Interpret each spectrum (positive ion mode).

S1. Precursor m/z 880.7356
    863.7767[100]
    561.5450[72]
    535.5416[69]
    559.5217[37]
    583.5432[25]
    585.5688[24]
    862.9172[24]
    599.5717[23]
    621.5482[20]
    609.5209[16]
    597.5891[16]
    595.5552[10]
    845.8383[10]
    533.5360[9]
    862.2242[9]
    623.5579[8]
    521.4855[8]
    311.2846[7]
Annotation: Best ion formula, uncertain: C56H98NO6+. Class: Glycerolipids. Retention 26.7 min.
Peak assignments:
- 535.5416 C36H71O2+
- 559.5217 C41H67+
- 583.5432 C40H71O2+
- 609.5209 C41H69O3+
- 623.5579 C39H75O5+

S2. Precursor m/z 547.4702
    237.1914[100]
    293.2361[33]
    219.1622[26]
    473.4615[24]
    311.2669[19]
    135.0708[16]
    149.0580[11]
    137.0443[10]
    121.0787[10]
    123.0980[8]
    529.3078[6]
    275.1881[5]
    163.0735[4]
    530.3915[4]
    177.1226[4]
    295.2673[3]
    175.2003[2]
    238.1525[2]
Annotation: The ion is C35H63O4+. A better scan would help confirm this. Some main peaks are unassigned, so the spectrum may be mixed. Retention 26.8 min.

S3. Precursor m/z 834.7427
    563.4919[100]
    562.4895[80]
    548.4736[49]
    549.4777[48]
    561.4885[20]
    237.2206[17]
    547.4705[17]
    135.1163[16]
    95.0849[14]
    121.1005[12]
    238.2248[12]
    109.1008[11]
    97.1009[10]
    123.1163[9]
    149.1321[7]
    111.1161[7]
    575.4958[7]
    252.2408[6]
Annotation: Fragments with one fitting formula: 149.1321 C11H17+, 135.1163 C10H15+, 123.1163 C9H15+, 121.1005 C9H13+, 111.1161 C8H15+, 109.1008 C8H13+, 97.1009 C7H13+, 95.0849 C7H11+. Retention 27.2 min.

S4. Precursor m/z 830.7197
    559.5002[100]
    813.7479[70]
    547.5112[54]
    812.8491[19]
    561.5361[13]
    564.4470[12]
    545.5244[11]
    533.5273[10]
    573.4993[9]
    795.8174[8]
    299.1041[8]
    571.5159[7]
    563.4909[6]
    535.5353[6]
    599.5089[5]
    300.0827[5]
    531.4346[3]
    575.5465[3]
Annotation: Best ion formula, uncertain: C52H96NO6+. Retention 26.7 min.

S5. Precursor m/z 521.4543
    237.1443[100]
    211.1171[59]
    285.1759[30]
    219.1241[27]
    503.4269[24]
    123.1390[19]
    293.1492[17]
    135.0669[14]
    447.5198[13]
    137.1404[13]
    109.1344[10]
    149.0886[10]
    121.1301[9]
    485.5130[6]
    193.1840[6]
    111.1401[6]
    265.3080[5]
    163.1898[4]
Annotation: The ion is C33H61O4+. A better scan would help confirm this. Retention 26.9 min.

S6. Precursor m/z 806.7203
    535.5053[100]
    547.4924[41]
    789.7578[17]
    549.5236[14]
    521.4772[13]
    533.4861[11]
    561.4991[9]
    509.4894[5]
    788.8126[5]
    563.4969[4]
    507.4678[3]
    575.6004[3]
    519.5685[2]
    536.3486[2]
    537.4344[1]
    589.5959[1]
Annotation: Best ion formula, uncertain: C50H96NO6+. Retention 27.1 min.
Peak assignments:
- 509.4894 C33H65O3+
- 535.5053 C35H67O3+
- 547.4924 C32H67O6+
- 549.5236 C36H69O3+

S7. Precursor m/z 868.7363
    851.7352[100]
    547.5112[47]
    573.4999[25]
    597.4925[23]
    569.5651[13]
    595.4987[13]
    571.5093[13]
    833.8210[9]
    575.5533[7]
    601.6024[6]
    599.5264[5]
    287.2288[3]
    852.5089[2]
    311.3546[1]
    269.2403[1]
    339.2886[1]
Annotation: Best ion formula, uncertain: C55H98NO6+. Class: Glycerolipids. Retention 26.8 min.
Peak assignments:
- 547.5112 C39H65N+•
- 569.5651 C40H73O+
- 575.5533 C42H71+
- 851.7352 C55H97NO5+•

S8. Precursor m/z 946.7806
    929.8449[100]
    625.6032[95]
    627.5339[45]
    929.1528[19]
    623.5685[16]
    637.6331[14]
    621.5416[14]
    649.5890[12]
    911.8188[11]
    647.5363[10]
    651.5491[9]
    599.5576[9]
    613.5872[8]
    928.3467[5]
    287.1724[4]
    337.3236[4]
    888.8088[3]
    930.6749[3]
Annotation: Best ion formula, uncertain: C61H104NO6+. Retention 27.1 min.

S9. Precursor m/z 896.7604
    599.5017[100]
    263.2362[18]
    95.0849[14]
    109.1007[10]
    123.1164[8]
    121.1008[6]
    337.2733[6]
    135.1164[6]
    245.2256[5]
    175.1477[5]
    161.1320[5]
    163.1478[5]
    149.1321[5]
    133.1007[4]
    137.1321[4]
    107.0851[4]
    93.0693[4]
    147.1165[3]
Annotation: Best ion formula, uncertain: C57H100NO6+. What was isolated is the M+2 isotope of that ion. Retention 27.1 min.

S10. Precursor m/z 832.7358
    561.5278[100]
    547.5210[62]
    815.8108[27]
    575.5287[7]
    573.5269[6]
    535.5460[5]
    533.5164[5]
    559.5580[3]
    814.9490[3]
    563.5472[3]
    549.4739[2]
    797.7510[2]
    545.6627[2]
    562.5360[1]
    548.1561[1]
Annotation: Best ion formula, uncertain: C52H98NO6+. A better scan would help confirm this. Retention 27.2 min.

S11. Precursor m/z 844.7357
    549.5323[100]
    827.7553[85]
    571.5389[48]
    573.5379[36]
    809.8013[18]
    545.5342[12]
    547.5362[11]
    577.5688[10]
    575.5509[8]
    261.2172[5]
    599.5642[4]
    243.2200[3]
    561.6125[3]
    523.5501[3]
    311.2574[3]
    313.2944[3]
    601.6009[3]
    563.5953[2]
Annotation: The ion is C53H98NO6+. A better scan would help confirm this. Retention 27.2 min.

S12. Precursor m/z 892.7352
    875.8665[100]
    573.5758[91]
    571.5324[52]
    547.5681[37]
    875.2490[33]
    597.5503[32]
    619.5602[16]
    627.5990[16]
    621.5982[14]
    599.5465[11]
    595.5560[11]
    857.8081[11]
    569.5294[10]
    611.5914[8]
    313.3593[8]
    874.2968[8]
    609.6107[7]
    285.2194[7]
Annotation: Best ion formula, uncertain: C57H98NO6+. Retention 26.7 min.

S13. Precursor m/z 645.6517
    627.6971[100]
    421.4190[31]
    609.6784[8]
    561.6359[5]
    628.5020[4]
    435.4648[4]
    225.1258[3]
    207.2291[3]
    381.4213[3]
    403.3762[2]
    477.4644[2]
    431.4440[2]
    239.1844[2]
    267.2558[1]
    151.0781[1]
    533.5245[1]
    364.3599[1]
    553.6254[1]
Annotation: The ion is C44H85O2+. A better scan would help confirm this. Some main peaks are unassigned, so the spectrum may be mixed. Retention 26.7 min.

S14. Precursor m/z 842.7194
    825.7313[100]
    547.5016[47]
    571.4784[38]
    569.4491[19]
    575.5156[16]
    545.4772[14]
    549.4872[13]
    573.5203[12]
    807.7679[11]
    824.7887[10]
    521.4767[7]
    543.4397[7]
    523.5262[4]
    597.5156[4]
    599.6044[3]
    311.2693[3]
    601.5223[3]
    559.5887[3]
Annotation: The ion is C53H96NO6+. Some main peaks are unassigned, so the spectrum may be mixed. Retention 26.7 min.

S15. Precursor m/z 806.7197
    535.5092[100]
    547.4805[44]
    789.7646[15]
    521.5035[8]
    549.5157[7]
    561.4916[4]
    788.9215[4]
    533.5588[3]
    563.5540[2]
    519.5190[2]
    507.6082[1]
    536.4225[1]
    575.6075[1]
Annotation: Best ion formula, uncertain: C50H96NO6+. A better scan would help confirm this. Retention 27.0 min.

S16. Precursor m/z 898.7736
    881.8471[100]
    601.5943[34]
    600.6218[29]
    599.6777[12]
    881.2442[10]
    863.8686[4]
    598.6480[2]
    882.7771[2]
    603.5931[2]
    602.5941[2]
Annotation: Best ion formula, uncertain: C57H102NO6+. What was isolated is the M+2 isotope of that ion. Retention 27.1 min.

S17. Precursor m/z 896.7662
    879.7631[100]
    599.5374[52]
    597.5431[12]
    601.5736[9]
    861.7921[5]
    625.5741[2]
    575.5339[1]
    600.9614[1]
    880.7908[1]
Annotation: Best ion formula, uncertain: C57H102NO6+. Retention 27.2 min.
Peak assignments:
- 597.5431 C37H73O5+
- 599.5374 C40H71O3+
- 601.5736 C37H77O5+
- 879.7631 C57H101NO5+•

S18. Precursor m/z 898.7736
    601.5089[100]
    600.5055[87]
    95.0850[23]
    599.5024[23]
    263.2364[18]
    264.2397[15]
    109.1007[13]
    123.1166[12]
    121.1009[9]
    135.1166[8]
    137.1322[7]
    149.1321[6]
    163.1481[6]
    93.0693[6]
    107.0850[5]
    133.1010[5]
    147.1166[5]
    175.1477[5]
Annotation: The ion is C57H102NO6+. What was isolated is the M+2 isotope of that ion. Retention 27.1 min.

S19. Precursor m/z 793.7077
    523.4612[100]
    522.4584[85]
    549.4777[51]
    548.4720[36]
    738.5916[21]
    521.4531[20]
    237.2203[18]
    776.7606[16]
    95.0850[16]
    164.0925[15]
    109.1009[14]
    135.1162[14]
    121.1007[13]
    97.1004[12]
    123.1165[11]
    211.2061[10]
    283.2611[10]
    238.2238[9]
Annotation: The ion is C49H94NO6+. What was isolated is the M+1 isotope of that ion. Retention 26.9 min.

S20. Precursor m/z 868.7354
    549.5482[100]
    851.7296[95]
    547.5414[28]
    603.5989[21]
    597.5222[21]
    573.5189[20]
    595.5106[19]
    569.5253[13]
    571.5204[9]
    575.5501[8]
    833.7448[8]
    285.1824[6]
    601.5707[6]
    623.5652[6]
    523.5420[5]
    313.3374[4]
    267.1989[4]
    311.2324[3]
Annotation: Best ion formula, uncertain: C55H98NO6+. Retention 26.9 min.

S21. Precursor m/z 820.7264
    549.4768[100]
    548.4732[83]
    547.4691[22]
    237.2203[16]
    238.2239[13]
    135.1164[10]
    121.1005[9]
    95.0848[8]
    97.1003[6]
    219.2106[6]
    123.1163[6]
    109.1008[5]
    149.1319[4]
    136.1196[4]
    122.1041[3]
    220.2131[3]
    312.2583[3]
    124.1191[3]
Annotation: Fragments with one fitting formula: 135.1164 C10H15+, 123.1163 C9H15+, 121.1005 C9H13+, 97.1003 C7H13+, 95.0848 C7H11+. Retention 27.0 min.

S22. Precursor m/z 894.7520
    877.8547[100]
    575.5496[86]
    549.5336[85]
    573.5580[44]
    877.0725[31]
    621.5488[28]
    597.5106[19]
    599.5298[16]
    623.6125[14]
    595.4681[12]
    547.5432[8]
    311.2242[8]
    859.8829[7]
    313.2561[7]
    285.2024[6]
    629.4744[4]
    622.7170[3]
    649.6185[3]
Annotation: Best ion formula, uncertain: C57H100NO6+. Retention 27.1 min.

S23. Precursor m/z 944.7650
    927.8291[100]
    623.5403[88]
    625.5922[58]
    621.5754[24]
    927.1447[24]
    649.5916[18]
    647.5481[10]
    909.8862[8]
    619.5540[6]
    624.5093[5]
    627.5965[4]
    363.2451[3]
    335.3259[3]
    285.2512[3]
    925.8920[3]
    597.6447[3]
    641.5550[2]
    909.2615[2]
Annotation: Best ion formula, uncertain: C61H102NO6+. Retention 26.6 min.

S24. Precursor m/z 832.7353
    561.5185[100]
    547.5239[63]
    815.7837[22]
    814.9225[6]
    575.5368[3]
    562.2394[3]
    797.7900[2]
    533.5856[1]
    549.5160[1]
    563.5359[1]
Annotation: Best ion formula, uncertain: C52H98NO6+. A better scan would help confirm this. Some main peaks are unassigned, so the spectrum may be mixed. Retention 27.0 min.

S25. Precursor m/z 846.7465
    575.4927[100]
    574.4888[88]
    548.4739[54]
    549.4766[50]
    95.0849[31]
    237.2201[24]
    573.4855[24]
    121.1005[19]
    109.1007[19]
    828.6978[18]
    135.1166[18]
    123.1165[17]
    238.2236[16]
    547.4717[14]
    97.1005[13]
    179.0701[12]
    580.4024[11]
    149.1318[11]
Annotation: Fragments with one fitting formula: 149.1318 C11H17+, 135.1166 C10H15+, 123.1165 C9H15+, 121.1005 C9H13+, 109.1007 C8H13+, 97.1005 C7H13+, 95.0849 C7H11+. Retention 26.9 min.

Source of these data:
Source given for the study: soil microbial community
MS platform: LTQ Orbitrap Velos Pro
Study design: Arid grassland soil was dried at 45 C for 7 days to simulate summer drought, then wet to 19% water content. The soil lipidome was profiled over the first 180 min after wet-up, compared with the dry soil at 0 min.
Sample metadata: material: arid grassland soil; method: LC-MS/MS positive mode, reversed-phase lipidomics; time: 30 min after wet-up; treatment: rewetting with water to 19% gravimetric water
Dataset: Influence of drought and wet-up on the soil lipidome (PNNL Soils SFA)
